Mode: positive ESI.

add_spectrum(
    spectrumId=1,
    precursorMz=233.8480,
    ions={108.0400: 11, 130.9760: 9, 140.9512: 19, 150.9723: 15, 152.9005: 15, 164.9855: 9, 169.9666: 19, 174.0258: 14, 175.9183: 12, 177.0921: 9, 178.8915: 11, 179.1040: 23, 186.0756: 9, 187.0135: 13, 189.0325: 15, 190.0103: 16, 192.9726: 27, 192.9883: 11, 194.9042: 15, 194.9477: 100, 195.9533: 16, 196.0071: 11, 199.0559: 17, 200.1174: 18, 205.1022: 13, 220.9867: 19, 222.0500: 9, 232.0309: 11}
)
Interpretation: Tentative composition C4BrCl2NNa+. This scan alone may not settle the call. Some main peaks are unassigned, so the spectrum may be mixed. Retention 0.0 min.

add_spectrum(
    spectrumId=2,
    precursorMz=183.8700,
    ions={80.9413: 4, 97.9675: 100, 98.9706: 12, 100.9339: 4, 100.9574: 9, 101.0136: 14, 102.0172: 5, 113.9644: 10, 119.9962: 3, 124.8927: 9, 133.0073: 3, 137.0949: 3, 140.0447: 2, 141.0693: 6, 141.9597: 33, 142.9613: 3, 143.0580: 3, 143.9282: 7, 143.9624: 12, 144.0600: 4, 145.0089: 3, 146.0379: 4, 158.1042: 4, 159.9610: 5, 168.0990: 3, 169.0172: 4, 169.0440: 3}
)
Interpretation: Likely inorganic or metal-containing ion. Retention 0.2 min.

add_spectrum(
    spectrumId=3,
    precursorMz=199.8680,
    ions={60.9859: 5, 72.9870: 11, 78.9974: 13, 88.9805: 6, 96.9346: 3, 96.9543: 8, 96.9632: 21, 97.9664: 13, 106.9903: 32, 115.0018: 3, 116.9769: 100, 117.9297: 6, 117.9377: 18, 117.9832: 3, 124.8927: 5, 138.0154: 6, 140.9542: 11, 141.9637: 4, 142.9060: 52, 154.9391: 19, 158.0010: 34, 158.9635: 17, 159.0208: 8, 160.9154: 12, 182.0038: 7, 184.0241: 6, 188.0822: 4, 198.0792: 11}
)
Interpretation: Likely inorganic or metal-containing ion. Retention 0.5 min.

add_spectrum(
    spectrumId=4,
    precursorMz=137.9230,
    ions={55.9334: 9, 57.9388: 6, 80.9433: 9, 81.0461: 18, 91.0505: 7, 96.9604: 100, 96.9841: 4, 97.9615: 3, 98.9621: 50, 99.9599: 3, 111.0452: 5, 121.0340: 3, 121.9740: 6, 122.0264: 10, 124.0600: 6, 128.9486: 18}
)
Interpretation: Likely inorganic or metal-containing ion. Retention 0.2 min.

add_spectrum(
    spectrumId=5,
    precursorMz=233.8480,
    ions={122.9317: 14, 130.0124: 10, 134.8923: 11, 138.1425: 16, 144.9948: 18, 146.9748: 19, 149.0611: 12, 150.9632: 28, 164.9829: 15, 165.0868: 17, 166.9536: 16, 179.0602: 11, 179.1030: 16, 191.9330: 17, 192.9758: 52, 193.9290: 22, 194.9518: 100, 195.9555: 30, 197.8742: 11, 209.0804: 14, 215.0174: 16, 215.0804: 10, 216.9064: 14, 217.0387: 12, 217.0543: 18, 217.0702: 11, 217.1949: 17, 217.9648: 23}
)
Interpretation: Tentative composition C4BrCl2NNa+. This scan alone may not settle the call. Some main peaks are unassigned, so the spectrum may be mixed. Retention 0.1 min.

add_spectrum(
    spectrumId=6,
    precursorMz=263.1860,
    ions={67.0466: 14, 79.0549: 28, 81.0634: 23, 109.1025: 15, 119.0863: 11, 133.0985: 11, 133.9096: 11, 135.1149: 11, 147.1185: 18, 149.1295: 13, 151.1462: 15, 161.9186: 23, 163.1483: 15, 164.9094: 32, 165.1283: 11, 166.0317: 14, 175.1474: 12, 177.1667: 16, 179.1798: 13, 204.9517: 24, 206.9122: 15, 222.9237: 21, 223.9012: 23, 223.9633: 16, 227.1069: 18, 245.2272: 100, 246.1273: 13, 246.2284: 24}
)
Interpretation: No confident formula. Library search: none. Retention 0.0 min.

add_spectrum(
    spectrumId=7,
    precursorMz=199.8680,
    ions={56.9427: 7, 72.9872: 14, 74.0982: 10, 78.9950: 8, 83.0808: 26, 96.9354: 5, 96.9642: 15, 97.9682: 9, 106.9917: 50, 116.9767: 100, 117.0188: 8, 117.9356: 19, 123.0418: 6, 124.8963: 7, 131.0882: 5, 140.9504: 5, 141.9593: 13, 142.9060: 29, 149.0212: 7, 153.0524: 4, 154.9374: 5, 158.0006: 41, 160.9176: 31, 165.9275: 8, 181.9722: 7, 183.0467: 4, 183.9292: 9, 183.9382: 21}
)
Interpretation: Likely inorganic or metal-containing ion. Retention 0.5 min.

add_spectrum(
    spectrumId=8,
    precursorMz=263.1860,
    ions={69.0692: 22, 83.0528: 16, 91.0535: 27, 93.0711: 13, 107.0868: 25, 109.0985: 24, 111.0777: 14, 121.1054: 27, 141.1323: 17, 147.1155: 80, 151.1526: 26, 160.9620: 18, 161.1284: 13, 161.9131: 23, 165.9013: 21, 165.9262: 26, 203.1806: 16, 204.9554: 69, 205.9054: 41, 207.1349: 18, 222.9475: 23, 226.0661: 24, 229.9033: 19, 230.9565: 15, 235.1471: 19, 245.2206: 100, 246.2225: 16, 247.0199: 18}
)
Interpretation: Tentative composition C13H27O5+. The call may need more than this one scan. Retention 0.1 min.

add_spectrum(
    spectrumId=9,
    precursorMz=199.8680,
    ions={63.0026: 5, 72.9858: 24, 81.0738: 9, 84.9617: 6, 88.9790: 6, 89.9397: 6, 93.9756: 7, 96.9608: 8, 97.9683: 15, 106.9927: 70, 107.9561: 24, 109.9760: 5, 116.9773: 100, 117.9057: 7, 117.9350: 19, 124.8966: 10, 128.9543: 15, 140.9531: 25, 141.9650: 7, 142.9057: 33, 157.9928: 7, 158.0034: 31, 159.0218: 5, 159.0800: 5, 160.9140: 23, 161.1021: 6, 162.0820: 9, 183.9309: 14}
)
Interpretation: Likely inorganic or metal-containing ion. Retention 0.5 min.

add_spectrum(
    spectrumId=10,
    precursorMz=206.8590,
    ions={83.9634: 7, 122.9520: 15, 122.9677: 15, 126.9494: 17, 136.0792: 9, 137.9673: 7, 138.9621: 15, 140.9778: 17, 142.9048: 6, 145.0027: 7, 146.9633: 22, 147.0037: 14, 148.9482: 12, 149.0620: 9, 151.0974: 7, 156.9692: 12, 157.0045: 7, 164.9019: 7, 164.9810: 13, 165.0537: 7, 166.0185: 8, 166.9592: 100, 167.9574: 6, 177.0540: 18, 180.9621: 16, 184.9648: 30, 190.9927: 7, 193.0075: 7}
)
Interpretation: Likely inorganic or metal-containing ion. Retention 0.1 min.

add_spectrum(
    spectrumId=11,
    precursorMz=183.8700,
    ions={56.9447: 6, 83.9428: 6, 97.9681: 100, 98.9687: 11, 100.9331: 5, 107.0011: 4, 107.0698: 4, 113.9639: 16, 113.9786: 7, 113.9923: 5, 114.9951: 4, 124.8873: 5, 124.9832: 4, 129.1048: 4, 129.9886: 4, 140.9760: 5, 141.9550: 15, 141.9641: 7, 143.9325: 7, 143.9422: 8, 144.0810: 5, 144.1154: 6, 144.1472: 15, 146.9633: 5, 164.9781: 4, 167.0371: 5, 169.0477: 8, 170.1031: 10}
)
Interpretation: Likely inorganic or metal-containing ion. This scan alone may not settle the call. Retention 0.2 min.

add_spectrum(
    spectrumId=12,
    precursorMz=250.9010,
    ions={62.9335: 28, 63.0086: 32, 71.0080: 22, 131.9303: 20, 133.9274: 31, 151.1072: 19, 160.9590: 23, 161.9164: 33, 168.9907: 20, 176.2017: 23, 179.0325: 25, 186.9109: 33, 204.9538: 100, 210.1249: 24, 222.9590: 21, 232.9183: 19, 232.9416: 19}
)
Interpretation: Likely inorganic or metal-containing ion. Retention 0.3 min.

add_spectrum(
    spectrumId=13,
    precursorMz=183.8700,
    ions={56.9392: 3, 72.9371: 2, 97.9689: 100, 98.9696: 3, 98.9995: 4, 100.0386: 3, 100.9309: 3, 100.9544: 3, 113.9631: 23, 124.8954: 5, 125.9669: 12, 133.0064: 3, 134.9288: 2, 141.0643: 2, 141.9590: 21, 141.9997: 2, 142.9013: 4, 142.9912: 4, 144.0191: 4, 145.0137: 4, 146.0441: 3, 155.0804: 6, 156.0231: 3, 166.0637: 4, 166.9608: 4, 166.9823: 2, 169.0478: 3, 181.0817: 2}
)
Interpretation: Likely inorganic or metal-containing ion. Retention 0.1 min.

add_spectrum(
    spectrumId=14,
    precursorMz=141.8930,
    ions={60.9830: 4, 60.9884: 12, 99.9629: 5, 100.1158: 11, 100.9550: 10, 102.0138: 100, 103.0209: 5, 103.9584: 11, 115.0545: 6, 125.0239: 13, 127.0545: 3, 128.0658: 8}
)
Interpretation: No confident formula. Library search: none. Retention 0.1 min.

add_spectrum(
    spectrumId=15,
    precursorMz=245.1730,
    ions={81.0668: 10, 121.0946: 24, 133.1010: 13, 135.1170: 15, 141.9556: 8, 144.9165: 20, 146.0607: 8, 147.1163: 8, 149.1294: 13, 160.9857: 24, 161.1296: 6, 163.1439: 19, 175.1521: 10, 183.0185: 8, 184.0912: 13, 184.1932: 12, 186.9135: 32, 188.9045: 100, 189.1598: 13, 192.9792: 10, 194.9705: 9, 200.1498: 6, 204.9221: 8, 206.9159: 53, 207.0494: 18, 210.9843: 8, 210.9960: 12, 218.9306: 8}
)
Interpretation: No confident formula. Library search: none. Retention 0.0 min.

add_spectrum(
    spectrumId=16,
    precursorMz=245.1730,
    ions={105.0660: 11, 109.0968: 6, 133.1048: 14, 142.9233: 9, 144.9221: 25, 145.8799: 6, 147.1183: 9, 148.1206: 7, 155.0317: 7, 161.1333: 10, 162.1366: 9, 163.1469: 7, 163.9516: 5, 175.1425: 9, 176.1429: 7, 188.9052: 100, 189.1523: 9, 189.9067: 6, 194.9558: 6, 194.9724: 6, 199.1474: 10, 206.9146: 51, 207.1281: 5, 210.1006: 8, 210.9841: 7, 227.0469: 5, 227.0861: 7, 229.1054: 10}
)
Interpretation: No confident formula. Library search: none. Retention 0.1 min.

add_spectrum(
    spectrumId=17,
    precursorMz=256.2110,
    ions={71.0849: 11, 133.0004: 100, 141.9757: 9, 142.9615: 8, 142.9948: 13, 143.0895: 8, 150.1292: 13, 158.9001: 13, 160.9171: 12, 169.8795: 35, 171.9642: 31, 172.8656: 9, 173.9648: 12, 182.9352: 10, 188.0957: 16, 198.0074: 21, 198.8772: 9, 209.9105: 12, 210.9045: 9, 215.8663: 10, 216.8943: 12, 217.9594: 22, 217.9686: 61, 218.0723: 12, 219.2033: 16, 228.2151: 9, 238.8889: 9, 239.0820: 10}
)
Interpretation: No confident formula. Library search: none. Retention 0.2 min.

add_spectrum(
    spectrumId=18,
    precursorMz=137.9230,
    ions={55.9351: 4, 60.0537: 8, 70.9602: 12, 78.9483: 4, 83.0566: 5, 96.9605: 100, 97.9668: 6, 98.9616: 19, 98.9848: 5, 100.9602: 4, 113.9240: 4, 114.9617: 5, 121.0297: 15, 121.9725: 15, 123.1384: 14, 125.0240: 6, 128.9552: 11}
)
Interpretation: Likely inorganic or metal-containing ion. Retention 0.2 min.

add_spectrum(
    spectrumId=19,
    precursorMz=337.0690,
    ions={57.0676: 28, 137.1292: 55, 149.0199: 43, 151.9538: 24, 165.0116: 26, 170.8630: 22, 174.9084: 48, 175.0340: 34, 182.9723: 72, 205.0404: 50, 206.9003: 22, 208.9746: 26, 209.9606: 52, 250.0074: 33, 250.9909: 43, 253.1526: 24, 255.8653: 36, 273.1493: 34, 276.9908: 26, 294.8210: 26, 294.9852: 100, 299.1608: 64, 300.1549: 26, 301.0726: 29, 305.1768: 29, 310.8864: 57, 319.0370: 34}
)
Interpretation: Tentative composition C17H14NaO6+. Retention 0.4 min.

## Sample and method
Source: Lecanicillium psalliotae
Acquired on: Xevo TQ MS
Medium: coffee
Strain: H35
Study: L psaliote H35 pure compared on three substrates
